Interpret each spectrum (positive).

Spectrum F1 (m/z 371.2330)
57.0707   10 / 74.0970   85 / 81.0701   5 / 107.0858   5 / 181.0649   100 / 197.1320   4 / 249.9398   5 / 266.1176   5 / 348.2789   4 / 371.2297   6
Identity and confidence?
Ion formula probably C22H31N2O3+. RT = 484 s.
Assigned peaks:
  57.0707 C4H9+
  74.0970 C4H12N+
  81.0701 C6H9+
  107.0858 C8H11+
  181.0649 C13H9O+
  371.2297 precursor

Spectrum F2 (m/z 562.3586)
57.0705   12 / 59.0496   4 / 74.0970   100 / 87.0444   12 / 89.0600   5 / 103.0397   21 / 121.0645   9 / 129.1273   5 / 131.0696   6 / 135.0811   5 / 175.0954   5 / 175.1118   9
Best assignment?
Ion formula probably C28H52NO10+. RT = 489 s.
Assigned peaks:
  57.0705 C4H9+
  59.0496 C3H7O+
  87.0444 C4H7O2+
  89.0600 C4H9O2+
  103.0397 C4H7O3+
  121.0645 C8H9O+
  129.1273 C8H17O+
  131.0696 C6H11O3+
  135.0811 C9H11O+
  175.1118 C12H15O+

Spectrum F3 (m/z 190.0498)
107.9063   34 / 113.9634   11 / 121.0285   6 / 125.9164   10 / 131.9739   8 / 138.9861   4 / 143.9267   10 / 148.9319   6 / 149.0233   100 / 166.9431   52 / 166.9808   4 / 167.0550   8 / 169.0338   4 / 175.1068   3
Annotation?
Ion formula probably C10H8NO3+. Some main peaks are unassigned, so the spectrum may be mixed. RT = 493 s

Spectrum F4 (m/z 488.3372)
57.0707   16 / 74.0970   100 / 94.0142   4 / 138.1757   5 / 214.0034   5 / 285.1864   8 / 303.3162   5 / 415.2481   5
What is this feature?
Ranked ion formulas (unconfirmed): C29H46NO5+ (score 0.66, explains 54%). Assuming C29H46NO5+: fragment formulas: 415.2481 C25H35O5+, 285.1864 C19H25O2+, 94.0142 CH4NO4+, 74.0970 C4H12N+, 57.0707 C4H9+. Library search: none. RT = 496 s

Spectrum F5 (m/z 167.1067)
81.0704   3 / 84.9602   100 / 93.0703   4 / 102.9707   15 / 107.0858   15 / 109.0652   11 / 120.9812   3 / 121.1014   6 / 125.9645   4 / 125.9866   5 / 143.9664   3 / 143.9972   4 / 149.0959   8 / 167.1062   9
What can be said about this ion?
Ion C10H15O2+, likely [M+H]+ of C10H14O2; structure open. Some main peaks are unassigned, so the spectrum may be mixed. RT = 500 s

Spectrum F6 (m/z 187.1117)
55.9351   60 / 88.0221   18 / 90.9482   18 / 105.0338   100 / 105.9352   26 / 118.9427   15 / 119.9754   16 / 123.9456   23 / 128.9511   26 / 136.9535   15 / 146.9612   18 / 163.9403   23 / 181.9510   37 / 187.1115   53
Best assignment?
Ion formula probably C13H15O+. May be an in-source fragment. Some main peaks are unassigned, so the spectrum may be mixed. RT = 500 s

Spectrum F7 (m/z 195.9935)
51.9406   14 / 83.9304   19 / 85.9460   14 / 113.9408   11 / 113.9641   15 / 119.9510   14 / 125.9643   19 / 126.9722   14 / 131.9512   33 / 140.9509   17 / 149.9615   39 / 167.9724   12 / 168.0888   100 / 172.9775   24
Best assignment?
Likely inorganic or metal-containing ion. RT = 506 s

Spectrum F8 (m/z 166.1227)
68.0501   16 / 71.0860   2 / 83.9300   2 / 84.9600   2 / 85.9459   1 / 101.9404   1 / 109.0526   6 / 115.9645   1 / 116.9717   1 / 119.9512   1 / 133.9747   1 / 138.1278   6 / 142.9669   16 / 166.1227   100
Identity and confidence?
Ion formula probably C10H16NO+. RT = 512 s.
Assigned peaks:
  68.0501 C4H6N+
  71.0860 C5H11+
  109.0526 C6H7NO+•
  138.1278 C9H16N+
  166.1227 precursor

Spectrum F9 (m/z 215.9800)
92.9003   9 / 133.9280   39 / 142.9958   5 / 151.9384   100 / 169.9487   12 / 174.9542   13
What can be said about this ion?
Likely inorganic or metal-containing ion. RT = 517 s

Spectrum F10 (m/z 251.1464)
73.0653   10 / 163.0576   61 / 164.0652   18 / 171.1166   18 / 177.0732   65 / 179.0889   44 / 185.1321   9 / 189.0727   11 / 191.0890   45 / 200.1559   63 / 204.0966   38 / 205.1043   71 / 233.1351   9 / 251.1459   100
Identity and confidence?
Ion formula probably C15H23OS+. RT = 518 s.
Assigned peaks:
  73.0653 C4H9O+
  163.0576 C10H11S+
  164.0652 C10H12S+•
  171.1166 C13H15+
  177.0732 C11H13S+
  179.0889 C11H15S+
  185.1321 C14H17+
  191.0890 C12H15S+
  200.1559 C15H20+•
  204.0966 C13H16S+•
  205.1043 C13H17S+
  251.1459 precursor

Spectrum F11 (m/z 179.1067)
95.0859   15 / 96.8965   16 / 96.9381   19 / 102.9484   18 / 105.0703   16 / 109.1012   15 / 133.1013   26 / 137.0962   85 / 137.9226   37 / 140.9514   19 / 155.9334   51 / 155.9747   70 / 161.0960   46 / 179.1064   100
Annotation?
The ion is C11H15O2+. RT = 520 s

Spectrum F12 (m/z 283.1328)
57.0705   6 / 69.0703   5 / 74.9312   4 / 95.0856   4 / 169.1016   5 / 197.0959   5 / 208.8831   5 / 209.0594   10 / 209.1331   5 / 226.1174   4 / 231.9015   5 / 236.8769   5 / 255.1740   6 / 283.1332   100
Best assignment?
Ion formula probably C18H19O3+. RT = 521 s.
Assigned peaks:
  57.0705 C4H9+
  69.0703 C5H9+
  95.0856 C7H11+
  169.1016 C13H13+
  197.0959 C14H13O+
  209.0594 C14H9O2+
  209.1331 C16H17+
  283.1332 precursor

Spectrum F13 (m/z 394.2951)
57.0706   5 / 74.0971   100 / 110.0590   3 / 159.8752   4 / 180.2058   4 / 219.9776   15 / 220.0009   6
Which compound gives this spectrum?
Ion formula probably C23H40NO4+. RT = 524 s.
Assigned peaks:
  57.0706 C4H9+
  74.0971 C4H12N+

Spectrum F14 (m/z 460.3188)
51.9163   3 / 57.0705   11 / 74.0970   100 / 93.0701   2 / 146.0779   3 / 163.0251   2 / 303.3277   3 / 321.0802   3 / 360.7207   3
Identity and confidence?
Low-mass fragments fit 74.0970 C4H12N+, 57.0705 C4H9+. Ranked ion formulas (unconfirmed): C24H47NO5P+ (score 0.27, explains 60%). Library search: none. RT = 528 s

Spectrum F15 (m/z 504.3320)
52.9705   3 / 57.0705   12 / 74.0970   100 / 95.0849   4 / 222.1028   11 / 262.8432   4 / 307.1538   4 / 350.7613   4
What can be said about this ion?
Ion formula probably C29H46NO6+. This scan alone may not settle the call. RT = 540 s.
Assigned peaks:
  57.0705 C4H9+
  74.0970 C4H12N+
  95.0849 C7H11+
  307.1538 C17H23O5+

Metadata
Source given for the study: environmental samples
Mass spectrometer: Q Exactive
Setting: shipboard incubation experiment
Method: LC-MS/MS positive mode, Q Exactive
Material: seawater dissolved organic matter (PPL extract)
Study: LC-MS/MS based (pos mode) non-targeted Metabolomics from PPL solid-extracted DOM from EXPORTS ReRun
Keywords: dom, EXPORTS, Marine Metabolomics
Accession: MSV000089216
